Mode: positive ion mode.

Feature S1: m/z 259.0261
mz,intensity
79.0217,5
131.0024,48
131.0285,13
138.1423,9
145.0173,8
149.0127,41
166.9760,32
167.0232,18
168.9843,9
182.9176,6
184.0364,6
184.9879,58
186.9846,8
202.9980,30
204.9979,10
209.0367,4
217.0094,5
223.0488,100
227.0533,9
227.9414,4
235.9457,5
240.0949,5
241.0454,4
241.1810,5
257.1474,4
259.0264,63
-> Reads as metal adduct ion. Estimated probability 0.63. RT = 3.5 min

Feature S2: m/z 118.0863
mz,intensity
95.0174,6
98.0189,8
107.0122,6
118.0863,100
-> Ion formula probably C5H12NO2+. RT = 3.4 min

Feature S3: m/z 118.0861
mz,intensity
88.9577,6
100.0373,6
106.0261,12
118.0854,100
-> Ion formula probably C5H12NO2+. RT = 2.7 min

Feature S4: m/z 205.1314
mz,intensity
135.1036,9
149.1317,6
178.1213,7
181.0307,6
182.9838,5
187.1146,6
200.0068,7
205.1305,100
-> Composition C10H18N2NaO+; not identified further. This ion alone may not settle the call. RT = 2.6 min

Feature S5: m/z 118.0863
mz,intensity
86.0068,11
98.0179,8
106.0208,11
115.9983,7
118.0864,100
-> Ion formula probably C5H12NO2+. RT = 3.3 min

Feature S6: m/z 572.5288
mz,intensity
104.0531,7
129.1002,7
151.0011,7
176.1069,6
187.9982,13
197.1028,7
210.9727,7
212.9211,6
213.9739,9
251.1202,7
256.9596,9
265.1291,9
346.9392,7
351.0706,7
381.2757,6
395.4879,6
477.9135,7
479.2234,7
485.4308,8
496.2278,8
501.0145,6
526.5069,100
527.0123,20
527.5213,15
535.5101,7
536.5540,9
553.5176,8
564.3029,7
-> No confident formula. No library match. RT = 2.8 min

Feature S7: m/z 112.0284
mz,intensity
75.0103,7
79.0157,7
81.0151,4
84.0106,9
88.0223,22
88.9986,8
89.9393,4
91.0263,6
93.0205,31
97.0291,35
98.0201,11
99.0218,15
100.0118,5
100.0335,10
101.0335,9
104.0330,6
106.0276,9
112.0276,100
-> No confident formula. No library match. RT = 3.2 min

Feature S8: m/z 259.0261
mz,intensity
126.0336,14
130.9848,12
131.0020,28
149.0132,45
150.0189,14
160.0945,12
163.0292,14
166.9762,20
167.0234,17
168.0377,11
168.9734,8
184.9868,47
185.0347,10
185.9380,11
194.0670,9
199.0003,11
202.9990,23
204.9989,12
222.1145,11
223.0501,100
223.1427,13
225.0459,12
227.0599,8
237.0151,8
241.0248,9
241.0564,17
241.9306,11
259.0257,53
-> Likely iron adduct ion: FeC9H15O5+. This scan alone may not settle the call. Estimated probability 0.60. RT = 3.4 min

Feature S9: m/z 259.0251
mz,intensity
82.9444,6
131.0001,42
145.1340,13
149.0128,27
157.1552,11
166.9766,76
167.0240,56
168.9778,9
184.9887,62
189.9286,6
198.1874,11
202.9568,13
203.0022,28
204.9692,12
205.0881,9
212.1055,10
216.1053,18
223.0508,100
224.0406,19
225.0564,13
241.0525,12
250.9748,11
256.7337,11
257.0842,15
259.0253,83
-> Reads as metal adduct ion. Estimated probability 0.63. RT = 2.8 min

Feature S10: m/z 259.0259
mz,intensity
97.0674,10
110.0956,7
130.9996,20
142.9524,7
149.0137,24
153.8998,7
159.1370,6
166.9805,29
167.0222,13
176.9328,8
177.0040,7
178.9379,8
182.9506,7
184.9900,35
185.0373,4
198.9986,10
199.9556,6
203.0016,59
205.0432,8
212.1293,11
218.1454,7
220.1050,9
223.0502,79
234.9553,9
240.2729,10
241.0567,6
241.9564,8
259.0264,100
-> Likely iron adduct ion: FeC9H15O5+. This scan alone may not settle the call. Estimated probability 0.76. RT = 3.0 min

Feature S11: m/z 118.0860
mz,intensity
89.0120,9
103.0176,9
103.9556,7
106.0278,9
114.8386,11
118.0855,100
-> Ion formula probably C5H12NO2+. RT = 3.5 min

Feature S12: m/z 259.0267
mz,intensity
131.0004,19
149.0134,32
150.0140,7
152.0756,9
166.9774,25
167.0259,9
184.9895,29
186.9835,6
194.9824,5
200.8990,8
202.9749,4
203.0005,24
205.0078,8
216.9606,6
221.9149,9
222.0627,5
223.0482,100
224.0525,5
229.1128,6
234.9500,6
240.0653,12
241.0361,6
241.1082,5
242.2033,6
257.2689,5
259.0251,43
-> Likely iron adduct ion: FeC9H15O5+. Estimated probability 0.80. RT = 3.2 min

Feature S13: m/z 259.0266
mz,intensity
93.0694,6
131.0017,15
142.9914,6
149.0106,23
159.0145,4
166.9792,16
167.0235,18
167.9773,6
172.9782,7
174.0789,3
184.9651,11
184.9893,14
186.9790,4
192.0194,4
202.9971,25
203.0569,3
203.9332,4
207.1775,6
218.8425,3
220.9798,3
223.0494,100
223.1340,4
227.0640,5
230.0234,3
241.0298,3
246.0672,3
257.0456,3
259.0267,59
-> Likely iron adduct ion: FeC9H15O5+. Estimated probability 0.80. RT = 2.9 min

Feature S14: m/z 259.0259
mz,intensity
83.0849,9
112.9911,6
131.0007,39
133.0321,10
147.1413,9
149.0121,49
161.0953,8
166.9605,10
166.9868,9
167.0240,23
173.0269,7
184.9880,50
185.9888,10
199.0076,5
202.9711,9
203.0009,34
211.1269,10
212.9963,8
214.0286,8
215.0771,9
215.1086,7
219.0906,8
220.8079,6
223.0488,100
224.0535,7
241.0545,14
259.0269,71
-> Likely iron adduct ion: FeC9H15O5+. This scan alone may not settle the call. Estimated probability 0.67. RT = 3.4 min

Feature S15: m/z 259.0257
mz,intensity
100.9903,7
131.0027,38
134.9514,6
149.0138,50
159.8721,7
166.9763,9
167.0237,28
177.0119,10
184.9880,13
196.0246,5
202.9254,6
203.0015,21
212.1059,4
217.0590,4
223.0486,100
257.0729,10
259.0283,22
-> Reads as metal adduct ion. Estimated probability 0.63. RT = 2.9 min

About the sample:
Acquired on: maXis
Sample: run type: blank
Dataset: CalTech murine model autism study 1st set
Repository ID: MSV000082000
